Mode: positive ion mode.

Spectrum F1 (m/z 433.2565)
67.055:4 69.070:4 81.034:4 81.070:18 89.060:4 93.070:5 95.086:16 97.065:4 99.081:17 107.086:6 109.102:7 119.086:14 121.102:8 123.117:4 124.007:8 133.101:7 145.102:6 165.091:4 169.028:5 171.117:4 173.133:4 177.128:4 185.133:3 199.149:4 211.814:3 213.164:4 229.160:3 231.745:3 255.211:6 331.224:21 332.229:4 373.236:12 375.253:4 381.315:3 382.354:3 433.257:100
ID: Best ion formula, uncertain: C23H38NaO6+. Retention time: 4.6 min.
Fragment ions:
- 67.055 = C5H7+
- 69.070 = C5H9+
- 81.034 = C5H5O+
- 81.070 = C6H9+
- 93.070 = C7H9+
- 95.086 = C7H11+
- 97.065 = C6H9O+
- 99.081 = C6H11O+
- 107.086 = C8H11+
- 109.102 = C8H13+
- 119.086 = C9H11+
- 121.102 = C9H13+
- 123.117 = C9H15+
- 133.101 = C10H13+
- 145.102 = C11H13+
- 165.091 = C10H13O2+
- 171.117 = C13H15+
- 173.133 = C13H17+
- 177.128 = C12H17O+
- 185.133 = C14H17+
- 199.149 = C15H19+
- 213.164 = C16H21+
- 229.160 = C16H21O+
- 255.211 = C19H27+
- 331.224 = C19H32NaO3+
- 373.236 = C21H34NaO4+ (C2H4O2 lost)
- 375.253 = C23H35O4+ (H3NaO2 lost)
- 433.257 = C23H38NaO6+ precursor

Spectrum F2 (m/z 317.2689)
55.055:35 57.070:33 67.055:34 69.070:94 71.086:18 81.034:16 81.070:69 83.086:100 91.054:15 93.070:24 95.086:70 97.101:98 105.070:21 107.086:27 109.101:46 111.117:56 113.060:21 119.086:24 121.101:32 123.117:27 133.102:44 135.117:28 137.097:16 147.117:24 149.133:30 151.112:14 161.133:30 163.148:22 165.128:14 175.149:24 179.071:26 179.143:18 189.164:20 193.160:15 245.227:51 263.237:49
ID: Likely 9,10-Dihydroxystearic acid, CCCCCCCCC(O)C(O)CCCCCCCC(=O)O or a close isomer (C18H36O4, [M+H]+). Class: Fatty Acyls. Retention time: 4.6 min.
Fragment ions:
- 55.055 = C4H7+
- 57.070 = C4H9+
- 67.055 = C5H7+
- 69.070 = C5H9+
- 71.086 = C5H11+
- 81.034 = C5H5O+
- 81.070 = C6H9+
- 83.086 = C6H11+
- 91.054 = C7H7+
- 93.070 = C7H9+
- 95.086 = C7H11+
- 97.101 = C7H13+
- 105.070 = C8H9+
- 107.086 = C8H11+
- 109.101 = C8H13+
- 111.117 = C8H15+
- 113.060 = C6H9O2+
- 119.086 = C9H11+
- 121.101 = C9H13+
- 123.117 = C9H15+
- 133.102 = C10H13+
- 135.117 = C10H15+
- 137.097 = C9H13O+
- 147.117 = C11H15+
- 149.133 = C11H17+
- 151.112 = C10H15O+
- 161.133 = C12H17+
- 163.148 = C12H19+
- 165.128 = C11H17O+
- 245.227 = C18H29+ (H8O4 lost)
- 263.237 = C18H31O+ (3 H2O lost)

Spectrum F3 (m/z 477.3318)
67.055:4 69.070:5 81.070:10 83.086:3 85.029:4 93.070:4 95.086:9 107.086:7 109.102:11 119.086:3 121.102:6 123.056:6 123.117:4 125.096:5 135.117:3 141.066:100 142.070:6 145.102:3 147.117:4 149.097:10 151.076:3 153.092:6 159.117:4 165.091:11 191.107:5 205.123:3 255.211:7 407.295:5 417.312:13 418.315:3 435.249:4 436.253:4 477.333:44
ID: Precursor loses C2H4O2 to 417.312. Small ions: 153.092 C9H13O2+, 149.097 C10H13O+, 141.066 C6H9N2O2+, 123.056 C6H7N2O+, 121.102 C9H13+, 109.102 C8H13+, 107.086 C8H11+, 95.086 C7H11+, 81.070 C6H9+. Candidate ion formulas, none certain: C27H45N2O5+ 0.18. Retention time: 4.6 min.

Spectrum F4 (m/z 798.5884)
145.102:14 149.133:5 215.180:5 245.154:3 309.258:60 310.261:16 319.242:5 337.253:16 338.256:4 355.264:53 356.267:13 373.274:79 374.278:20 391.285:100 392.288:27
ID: Tentatively 12-Ketolithocholic acid, CC(CCC(=O)O)C1CCC2C3CCC4CC(O)CCC4(C)C3CC(=O)C12C (C24H38O4, [2M+NH4]+). Another ion of the same compound would help confirm this. Retention time: 4.7 min.
Fragment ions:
- 145.102 = C11H13+
- 149.133 = C11H17+
- 215.180 = C16H23+
- 309.258 = C23H33+
- 319.242 = C24H31+
- 337.253 = C24H33O+
- 355.264 = C24H35O2+
- 373.274 = C24H37O3+
- 391.285 = C24H39O4+

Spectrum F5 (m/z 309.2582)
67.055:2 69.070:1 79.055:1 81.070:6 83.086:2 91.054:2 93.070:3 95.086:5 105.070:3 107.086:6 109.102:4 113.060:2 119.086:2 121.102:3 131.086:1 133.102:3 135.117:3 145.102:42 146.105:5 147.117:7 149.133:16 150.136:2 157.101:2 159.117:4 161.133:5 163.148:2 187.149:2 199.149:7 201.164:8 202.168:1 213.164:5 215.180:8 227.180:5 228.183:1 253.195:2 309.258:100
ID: Best ion formula, uncertain: C23H33+. Possibly formed in the source. Retention time: 4.7 min.
Fragment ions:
- 67.055 = C5H7+
- 81.070 = C6H9+
- 93.070 = C7H9+
- 95.086 = C7H11+
- 105.070 = C8H9+
- 107.086 = C8H11+
- 109.102 = C8H13+
- 119.086 = C9H11+
- 121.102 = C9H13+
- 133.102 = C10H13+
- 135.117 = C10H15+
- 145.102 = C11H13+
- 147.117 = C11H15+
- 149.133 = C11H17+
- 159.117 = C12H15+
- 161.133 = C12H17+
- 163.148 = C12H19+
- 199.149 = C15H19+
- 201.164 = C15H21+
- 213.164 = C16H21+ (C7H12 lost)
- 215.180 = C16H23+ (C7H10 lost)
- 227.180 = C17H23+ (C6H10 lost)
- 309.258 = C23H33+ precursor

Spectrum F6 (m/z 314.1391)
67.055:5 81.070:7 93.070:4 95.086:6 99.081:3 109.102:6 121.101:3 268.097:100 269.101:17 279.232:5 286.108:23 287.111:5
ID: Likely Coumarin 314, CCOC(=O)c1cc2cc3c4c(c2oc1=O)CCCN4CCC3 or a close isomer (C18H19NO4, [M+H]+). Retention time: 4.7 min.
Ranked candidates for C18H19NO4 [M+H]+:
- Coumarin 314, CCOC(=O)c1cc2cc3c4c(c2oc1=O)CCCN4CCC3: 45%
- something else: 55%
Fragment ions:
- 67.055 = C5H7+
- 81.070 = C6H9+
- 93.070 = C7H9+
- 95.086 = C7H11+
- 109.102 = C8H13+
- 268.097 = C16H14NO3+ (C2H6O lost)
- 286.108 = C16H16NO4+ (C2H4 lost)

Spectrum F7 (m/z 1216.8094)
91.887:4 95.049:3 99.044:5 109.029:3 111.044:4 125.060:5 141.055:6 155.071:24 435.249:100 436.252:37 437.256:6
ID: Small ions: 155.071 C8H11O3+, 141.055 C7H9O3+, 125.060 C7H9O2+, 99.044 C5H7O2+. Retention time: 4.7 min.

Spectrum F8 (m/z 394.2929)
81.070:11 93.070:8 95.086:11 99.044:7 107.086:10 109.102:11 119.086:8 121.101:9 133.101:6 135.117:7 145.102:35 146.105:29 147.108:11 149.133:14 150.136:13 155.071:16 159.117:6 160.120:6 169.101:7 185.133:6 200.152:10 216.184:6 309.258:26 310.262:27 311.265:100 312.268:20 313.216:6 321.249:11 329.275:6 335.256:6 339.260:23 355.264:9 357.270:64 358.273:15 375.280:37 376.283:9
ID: Small ions: 169.101 C13H13+, 159.117 C12H15+, 155.071 C8H11O3+, 149.133 C11H17+, 145.102 C11H13+, 135.117 C10H15+, 133.101 C10H13+, 121.101 C9H13+, 119.086 C9H11+, 109.102 C8H13+, 107.086 C8H11+, 99.044 C5H7O2+, 95.086 C7H11+, 93.070 C7H9+, 81.070 C6H9+. Retention time: 4.7 min.

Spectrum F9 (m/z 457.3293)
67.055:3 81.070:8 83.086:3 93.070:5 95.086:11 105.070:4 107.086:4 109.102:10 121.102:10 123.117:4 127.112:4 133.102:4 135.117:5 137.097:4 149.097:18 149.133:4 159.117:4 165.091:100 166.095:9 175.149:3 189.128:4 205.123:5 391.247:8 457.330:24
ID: C29H45O4+; most likely C29H44O4 as [M+H]+. No structure assigned. Retention time: 4.7 min.
Ranked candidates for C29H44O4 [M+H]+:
- CC(=CCCC(C)=CCCC1(C)CCc2c(C)c(O)c(C)c(C)c2O1)CCC=C(CO)CO: 15%
- CC(=CCCC1(C)CCc2c(C)c(O)c(C)c(C)c2O1)CCC=C(C)CCCC(C)C(=O)O (in silico): 5%
- something else: 80%
Fragment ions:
- 81.070 = C6H9+
- 93.070 = C7H9+
- 95.086 = C7H11+
- 107.086 = C8H11+
- 109.102 = C8H13+
- 121.102 = C9H13+
- 123.117 = C9H15+
- 133.102 = C10H13+
- 135.117 = C10H15+
- 149.097 = C10H13O+
- 159.117 = C12H15+
- 165.091 = C10H13O2+
- 189.128 = C13H17O+
- 205.123 = C13H17O2+
- 457.330 = C29H45O4+ precursor

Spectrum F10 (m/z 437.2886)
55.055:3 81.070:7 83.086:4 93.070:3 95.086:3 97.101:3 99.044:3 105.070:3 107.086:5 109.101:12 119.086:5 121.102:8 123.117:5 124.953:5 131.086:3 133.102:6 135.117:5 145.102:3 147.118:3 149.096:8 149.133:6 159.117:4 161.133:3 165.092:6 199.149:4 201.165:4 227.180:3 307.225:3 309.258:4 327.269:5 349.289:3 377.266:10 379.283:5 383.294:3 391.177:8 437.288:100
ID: Small ions: 161.133 C12H17+, 159.117 C12H15+, 149.133 C11H17+, 149.096 C10H13O+, 147.118 C11H15+, 145.102 C11H13+, 135.117 C10H15+, 133.102 C10H13+, 131.086 C10H11+, 123.117 C9H15+, 121.102 C9H13+, 119.086 C9H11+, 109.101 C8H13+, 107.086 C8H11+, 105.070 C8H9+, 99.044 C5H7O2+, 97.101 C7H13+, 95.086 C7H11+, 93.070 C7H9+, 83.086 C6H11+, 81.070 C6H9+, 55.055 C4H7+. Retention time: 4.7 min.

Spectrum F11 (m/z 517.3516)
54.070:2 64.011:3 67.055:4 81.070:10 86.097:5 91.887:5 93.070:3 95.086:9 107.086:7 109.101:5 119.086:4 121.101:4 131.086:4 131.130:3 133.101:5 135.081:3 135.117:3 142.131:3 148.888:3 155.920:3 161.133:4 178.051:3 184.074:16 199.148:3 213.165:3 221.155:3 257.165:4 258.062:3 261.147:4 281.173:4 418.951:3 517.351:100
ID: Small ions: 161.133 C12H17+, 135.117 C10H15+, 135.081 C9H11O+, 133.101 C10H13+, 131.086 C10H11+, 121.101 C9H13+, 119.086 C9H11+, 109.101 C8H13+, 107.086 C8H11+, 95.086 C7H11+, 93.070 C7H9+, 86.097 C5H12N+, 81.070 C6H9+, 67.055 C5H7+. Retention time: 4.8 min.

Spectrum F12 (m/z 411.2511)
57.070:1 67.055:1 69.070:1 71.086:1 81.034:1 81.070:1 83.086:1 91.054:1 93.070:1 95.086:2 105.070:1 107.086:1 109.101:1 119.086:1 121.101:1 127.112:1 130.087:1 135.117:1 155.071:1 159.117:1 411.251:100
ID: C24H36NaO4+; most likely C24H36O4 as [M+Na]+. No structure assigned. This scan alone may not settle the call. Retention time: 4.8 min.
Ranked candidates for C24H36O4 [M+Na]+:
- 3,12-Diketocholanic acid, CC(CCC(=O)O)C1CCC2C3CCC4CC(=O)CCC4(C)C3CC(=O)C12C: 11%
- something else: 89%
Fragment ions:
- 57.070 = C4H9+
- 67.055 = C5H7+
- 69.070 = C5H9+
- 71.086 = C5H11+
- 81.034 = C5H5O+
- 81.070 = C6H9+
- 83.086 = C6H11+
- 91.054 = C7H7+
- 93.070 = C7H9+
- 95.086 = C7H11+
- 105.070 = C8H9+
- 107.086 = C8H11+
- 109.101 = C8H13+
- 119.086 = C9H11+
- 121.101 = C9H13+
- 127.112 = C8H15O+
- 135.117 = C10H15+
- 155.071 = C8H11O3+
- 159.117 = C12H15+
- 411.251 = C24H36NaO4+ precursor

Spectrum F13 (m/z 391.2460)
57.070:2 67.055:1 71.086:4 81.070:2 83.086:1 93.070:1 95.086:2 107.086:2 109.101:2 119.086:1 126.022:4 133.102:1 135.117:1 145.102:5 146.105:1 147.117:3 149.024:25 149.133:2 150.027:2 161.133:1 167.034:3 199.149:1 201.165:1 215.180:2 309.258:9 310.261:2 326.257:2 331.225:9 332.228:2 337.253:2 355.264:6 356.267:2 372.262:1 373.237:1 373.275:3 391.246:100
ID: C21H36NaO5+; most likely C21H36O5 as [M+Na]+. No structure assigned. Retention time: 4.8 min.
Fragment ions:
- 57.070 = C4H9+
- 67.055 = C5H7+
- 71.086 = C5H11+
- 81.070 = C6H9+
- 83.086 = C6H11+
- 93.070 = C7H9+
- 95.086 = C7H11+
- 107.086 = C8H11+
- 109.101 = C8H13+
- 119.086 = C9H11+
- 133.102 = C10H13+
- 135.117 = C10H15+
- 145.102 = C11H13+
- 147.117 = C11H15+
- 149.024 = C8H5O3+
- 149.133 = C11H17+
- 161.133 = C12H17+
- 167.034 = C8H7O4+
- 199.149 = C15H19+
- 201.165 = C15H21+
- 215.180 = C16H23+
- 331.225 = C19H32NaO3+ (C2H4O2 lost)
- 373.237 = C21H34NaO4+ (H2O lost)
- 391.246 = C21H36NaO5+ precursor

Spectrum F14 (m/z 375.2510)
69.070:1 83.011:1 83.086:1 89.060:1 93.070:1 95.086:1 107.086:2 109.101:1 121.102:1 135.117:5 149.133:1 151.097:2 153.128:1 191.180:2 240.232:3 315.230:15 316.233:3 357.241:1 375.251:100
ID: C21H36NaO4+; most likely C21H36O4 as [M+Na]+. No structure assigned. Retention time: 4.8 min.
Fragment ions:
- 83.011 = C2H4NaO2+
- 83.086 = C6H11+
- 93.070 = C7H9+
- 95.086 = C7H11+
- 107.086 = C8H11+
- 109.101 = C8H13+
- 121.102 = C9H13+
- 135.117 = C10H15+
- 151.097 = C6H15O4+
- 153.128 = C10H17O+
- 191.180 = C14H23+
- 315.230 = C19H32NaO2+ (C2H4O2 lost)
- 357.241 = C21H34NaO3+ (H2O lost)
- 375.251 = C21H36NaO4+ precursor

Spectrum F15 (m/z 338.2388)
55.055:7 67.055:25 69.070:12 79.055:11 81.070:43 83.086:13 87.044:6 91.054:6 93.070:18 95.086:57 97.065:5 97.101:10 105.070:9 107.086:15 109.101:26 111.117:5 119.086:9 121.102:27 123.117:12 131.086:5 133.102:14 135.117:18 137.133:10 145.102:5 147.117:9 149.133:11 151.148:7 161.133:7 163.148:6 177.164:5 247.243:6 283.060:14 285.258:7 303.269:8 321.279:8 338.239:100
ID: Small ions: 137.133 C10H17+, 135.117 C10H15+, 133.102 C10H13+, 131.086 C10H11+, 123.117 C9H15+, 121.102 C9H13+, 119.086 C9H11+, 111.117 C8H15+, 109.101 C8H13+, 107.086 C8H11+, 105.070 C8H9+, 97.101 C7H13+, 97.065 C6H9O+, 95.086 C7H11+, 93.070 C7H9+, 91.054 C7H7+, 87.044 C4H7O2+, 83.086 C6H11+, 81.070 C6H9+, 79.055 C6H7+, 69.070 C5H9+, 67.055 C5H7+, 55.055 C4H7+. Retention time: 4.8 min.

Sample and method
Species: Homo sapiens
Instrument: Q Exactive
Material form: lyophilized
Method: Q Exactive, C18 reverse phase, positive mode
Treatment: omnivore diet
Extract: methanol-water (1:1)
Material: feces
Title: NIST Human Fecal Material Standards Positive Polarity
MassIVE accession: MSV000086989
